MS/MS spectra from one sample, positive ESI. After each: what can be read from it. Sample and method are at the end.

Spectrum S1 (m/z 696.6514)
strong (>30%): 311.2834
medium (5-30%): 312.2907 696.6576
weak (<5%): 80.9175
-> Tentative composition C43H86NO5+. A better scan would help confirm this. RT 4.8 min.

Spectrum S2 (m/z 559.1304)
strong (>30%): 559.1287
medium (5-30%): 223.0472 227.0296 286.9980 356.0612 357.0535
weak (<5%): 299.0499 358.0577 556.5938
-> Tentative composition C26H25ClN6NaO3S+. A better scan would help confirm this. Estimated probability 0.74. RT 5.0 min.
Chance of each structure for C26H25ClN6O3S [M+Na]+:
N#CCCN(C1CCCC1)S(=O)(=O)c1ccc(Nc2ncc3c(n2)-c2ccc(Cl)cc2NC(=O)C3)cc1, p=0.08
[C-]#[N+]CCN(C1CCCC1)S(=O)(=O)c1ccc(Nc2ncc3c(n2)-c2ccc(Cl)cc2NC(=O)C3)cc1, p=0.03
none of these, p=0.89

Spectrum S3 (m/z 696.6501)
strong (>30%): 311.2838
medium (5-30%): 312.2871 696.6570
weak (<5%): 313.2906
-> Tentative composition C43H86NO5+. A better scan would help confirm this. RT 5.3 min.

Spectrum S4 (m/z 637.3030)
strong (>30%): 283.2507 559.2676 [C32H37N3O6+•] 560.2723 619.2916 [C37H39N4O5+] 637.3006 [C37H41N4O6+ (precursor)]
medium (5-30%): 255.2195 284.2544 311.2832 503.2386 549.2794 561.2775 587.2651 [C36H35N4O4+] 588.2702 620.2961
-> Likely formula C37H40N4O6 ([M+H]+, ion C37H41N4O6+). Likely class: Tetrapyrroles and derivatives. Estimated probability 0.85. RT 5.5 min.

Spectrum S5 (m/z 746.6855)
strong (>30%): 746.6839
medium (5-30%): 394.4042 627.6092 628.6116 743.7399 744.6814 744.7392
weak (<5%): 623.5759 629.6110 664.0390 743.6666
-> Tentative composition C51H88NO2+. A better scan would help confirm this. RT 5.6 min.

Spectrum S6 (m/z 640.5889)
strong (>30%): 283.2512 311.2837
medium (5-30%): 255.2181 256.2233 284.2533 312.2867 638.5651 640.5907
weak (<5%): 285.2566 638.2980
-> Tentative composition C39H78NO5+. Estimated probability 0.69. RT 6.0 min.

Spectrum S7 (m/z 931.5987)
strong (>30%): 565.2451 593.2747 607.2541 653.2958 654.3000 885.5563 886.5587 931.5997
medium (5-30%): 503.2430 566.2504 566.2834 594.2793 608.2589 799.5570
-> Neutral losses: C2H6O to 885.5563, C5H8O4 to 799.5570. RT 6.3 min.

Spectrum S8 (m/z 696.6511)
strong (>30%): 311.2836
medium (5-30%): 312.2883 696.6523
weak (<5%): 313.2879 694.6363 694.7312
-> Tentative composition C43H86NO5+. A better scan would help confirm this. RT 6.5 min.

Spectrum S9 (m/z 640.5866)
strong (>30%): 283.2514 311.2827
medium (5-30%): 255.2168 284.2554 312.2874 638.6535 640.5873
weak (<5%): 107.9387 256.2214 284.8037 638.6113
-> Tentative composition C39H78NO5+. Estimated probability 0.69. RT 6.6 min.

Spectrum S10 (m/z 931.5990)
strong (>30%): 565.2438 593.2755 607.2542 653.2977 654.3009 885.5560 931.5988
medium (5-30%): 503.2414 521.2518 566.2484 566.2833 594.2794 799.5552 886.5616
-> Neutral losses: C2H6O to 885.5560, C5H8O4 to 799.5552. RT 7.0 min.

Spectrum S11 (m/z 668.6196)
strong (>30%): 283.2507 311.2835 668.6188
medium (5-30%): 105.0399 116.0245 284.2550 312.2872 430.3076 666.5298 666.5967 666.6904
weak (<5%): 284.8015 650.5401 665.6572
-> Tentative composition C41H82NO5+. This spectrum alone may not be enough to confirm it. RT 7.0 min.

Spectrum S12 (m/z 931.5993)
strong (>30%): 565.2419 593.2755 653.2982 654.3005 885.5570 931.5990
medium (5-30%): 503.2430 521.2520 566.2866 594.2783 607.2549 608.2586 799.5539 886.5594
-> Neutral losses: C2H6O to 885.5570, C5H8O4 to 799.5539. RT 7.6 min.

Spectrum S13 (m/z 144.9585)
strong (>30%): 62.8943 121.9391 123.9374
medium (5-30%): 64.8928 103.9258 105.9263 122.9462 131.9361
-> Reads as inorganic or metal-containing ion. Estimated probability 0.80. RT 7.8 min.

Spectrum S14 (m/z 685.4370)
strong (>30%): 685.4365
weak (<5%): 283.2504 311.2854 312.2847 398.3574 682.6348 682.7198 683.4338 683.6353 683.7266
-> Tentative composition C42H63NaO4P+. Another ion of the same compound would help confirm this. RT 8.0 min.

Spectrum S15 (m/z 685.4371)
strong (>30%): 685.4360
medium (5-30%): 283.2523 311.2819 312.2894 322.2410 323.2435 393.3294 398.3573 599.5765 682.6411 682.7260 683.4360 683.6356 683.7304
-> The ion is C42H63NaO4P+. Another ion of the same compound would help confirm this. RT 8.5 min.

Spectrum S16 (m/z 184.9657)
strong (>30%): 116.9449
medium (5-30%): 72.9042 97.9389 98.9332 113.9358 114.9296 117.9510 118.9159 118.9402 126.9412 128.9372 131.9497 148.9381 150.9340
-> Reads as inorganic or metal-containing ion. Estimated probability 0.80. RT 9.9 min.

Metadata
Acquired on: impact HD
Study design: Crude extracts of field-collected -cultured Moorena bouillonii and related Lyngbya cyanobacteria from many tropical sites were profiled by LC-MS/MS for molecular networking. Samples include QC and analysis blanks; sites include shrimp-associated and non-associated collections.
Run details: run type: blank
Data set: Moorena bouillonii extracts
Tags: Cyanobacterium, Moorena bouillonii
